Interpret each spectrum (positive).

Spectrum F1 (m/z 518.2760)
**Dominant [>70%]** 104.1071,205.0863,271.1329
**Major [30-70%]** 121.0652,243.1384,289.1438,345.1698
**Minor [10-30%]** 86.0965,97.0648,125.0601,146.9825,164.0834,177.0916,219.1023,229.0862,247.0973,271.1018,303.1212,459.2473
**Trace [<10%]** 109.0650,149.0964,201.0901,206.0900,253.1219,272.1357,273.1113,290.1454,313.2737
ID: Ion formula probably C28H40NO8+. This scan alone may not settle the call. It comes off at 5.7 min.
Peaks:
345.1698: C20H25O5+
289.1438: C17H21O4+
271.1329: C17H19O3+
253.1219: C17H17O2+
247.0973: C14H15O4+
243.1384: C16H19O2+
229.0862: C14H13O3+
219.1023: C13H15O3+
205.0863: C12H13O3+
177.0916: C11H13O2+
164.0834: C10H12O2+•
149.0964: C10H13O+
125.0601: C7H9O2+
121.0652: C8H9O+
109.0650: C7H9O+
97.0648: C6H9O+

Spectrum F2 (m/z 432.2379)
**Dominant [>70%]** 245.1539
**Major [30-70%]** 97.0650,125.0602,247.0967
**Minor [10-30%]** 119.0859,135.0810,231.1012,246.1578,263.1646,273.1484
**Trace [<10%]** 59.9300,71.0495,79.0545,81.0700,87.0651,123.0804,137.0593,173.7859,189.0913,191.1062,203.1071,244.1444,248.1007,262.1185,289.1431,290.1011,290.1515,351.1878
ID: Fragments with one fitting formula: 135.0810 C9H11O+, 125.0602 C7H9O2+, 119.0859 C9H11+, 97.0650 C6H9O+, 81.0700 C6H9+, 79.0545 C6H7+. It comes off at 5.8 min.

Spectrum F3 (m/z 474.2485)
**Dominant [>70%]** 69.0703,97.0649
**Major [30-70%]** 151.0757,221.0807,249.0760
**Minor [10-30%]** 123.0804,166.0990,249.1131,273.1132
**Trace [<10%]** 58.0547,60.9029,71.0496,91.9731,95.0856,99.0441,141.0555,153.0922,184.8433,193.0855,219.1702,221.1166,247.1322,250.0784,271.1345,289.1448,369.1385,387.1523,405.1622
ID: Fragments with one fitting formula: 141.0555 C7H9O3+, 97.0649 C6H9O+, 69.0703 C5H9+. It comes off at 5.8 min.

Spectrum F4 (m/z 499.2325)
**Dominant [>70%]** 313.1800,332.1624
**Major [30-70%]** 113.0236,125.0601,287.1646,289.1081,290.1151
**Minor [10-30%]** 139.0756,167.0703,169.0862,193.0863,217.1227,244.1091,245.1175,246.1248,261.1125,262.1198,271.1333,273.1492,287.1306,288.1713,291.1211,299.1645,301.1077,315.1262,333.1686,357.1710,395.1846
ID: Ion formula probably C28H35O8+. It comes off at 5.9 min.
Peaks:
357.1710: C21H25O5+
332.1624: C19H24O5+•
313.1800: C20H25O3+
301.1077: C17H17O5+
299.1645: C19H23O3+
290.1151: C16H18O5+•
289.1081: C16H17O5+
287.1646: C18H23O3+
273.1492: C17H21O3+
271.1333: C17H19O3+
262.1198: C15H18O4+•
261.1125: C15H17O4+
246.1248: C15H18O3+•
245.1175: C15H17O3+
244.1091: C15H16O3+•
217.1227: C14H17O2+
193.0863: C11H13O3+
169.0862: C9H13O3+
167.0703: C9H11O3+
139.0756: C8H11O2+
125.0601: C7H9O2+
113.0236: C5H5O3+

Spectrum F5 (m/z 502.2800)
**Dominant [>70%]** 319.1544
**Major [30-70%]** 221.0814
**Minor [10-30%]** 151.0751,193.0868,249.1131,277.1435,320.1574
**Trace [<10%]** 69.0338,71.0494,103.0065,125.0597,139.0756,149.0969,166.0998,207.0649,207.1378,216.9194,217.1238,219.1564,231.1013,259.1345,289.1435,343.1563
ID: Ion formula probably C28H40NO7+. This ion alone may not settle the call. It comes off at 5.9 min.
Peaks:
319.1544: C18H23O5+
289.1435: C17H21O4+
277.1435: C16H21O4+
259.1345: C16H19O3+
249.1131: C14H17O4+
231.1013: C14H15O3+
221.0814: C12H13O4+
217.1238: C14H17O2+
207.1378: C13H19O2+
207.0649: C11H11O4+
193.0868: C11H13O3+
151.0751: C9H11O2+
149.0969: C10H13O+
139.0756: C8H11O2+
125.0597: C7H9O2+
71.0494: C4H7O+
69.0338: C4H5O+

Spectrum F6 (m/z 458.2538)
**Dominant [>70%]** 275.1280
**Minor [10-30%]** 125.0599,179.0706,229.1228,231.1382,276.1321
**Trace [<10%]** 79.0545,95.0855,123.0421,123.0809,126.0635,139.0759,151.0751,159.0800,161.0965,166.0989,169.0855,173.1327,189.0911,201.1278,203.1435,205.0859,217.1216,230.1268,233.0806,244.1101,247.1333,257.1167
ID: Ion C26H36NO6+, likely [M+NH4]+ of C26H32O6; structure open. It comes off at 5.9 min.
Peaks:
275.1280: C16H19O4+
247.1333: C15H19O3+
231.1382: C15H19O2+
229.1228: C15H17O2+
201.1278: C14H17O+
189.0911: C12H13O2+
179.0706: C10H11O3+
169.0855: C9H13O3+
125.0599: C7H9O2+

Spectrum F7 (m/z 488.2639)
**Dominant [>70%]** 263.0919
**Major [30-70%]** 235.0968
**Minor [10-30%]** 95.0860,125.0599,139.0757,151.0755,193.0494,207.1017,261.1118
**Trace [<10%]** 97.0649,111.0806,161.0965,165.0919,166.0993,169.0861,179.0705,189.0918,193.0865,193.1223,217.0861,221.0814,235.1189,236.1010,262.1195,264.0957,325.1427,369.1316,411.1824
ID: Ranked ion formulas (unconfirmed): C27H38NO7+ (score 0.39, explains 90%). Fragments with one fitting formula: 165.0919 C10H13O2+, 139.0757 C8H11O2+, 125.0599 C7H9O2+, 111.0806 C7H11O+, 95.0860 C7H11+. It comes off at 6.0 min.

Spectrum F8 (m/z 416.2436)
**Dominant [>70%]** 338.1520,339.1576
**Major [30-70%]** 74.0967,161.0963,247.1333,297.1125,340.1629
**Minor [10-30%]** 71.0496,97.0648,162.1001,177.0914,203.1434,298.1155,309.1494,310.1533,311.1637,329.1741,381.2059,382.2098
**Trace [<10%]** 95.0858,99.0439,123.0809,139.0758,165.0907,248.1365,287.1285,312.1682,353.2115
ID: The ion is C24H34NO5+. It comes off at 6.0 min.

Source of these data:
Organism: Homo sapiens
Mass spectrometer: Q Exactive
Method: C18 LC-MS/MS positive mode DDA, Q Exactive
Treatment: peroxymonosulfate bleaching
Material: tooth crown (enamel and dentin)
Title: phase 3 300 human teeth samples
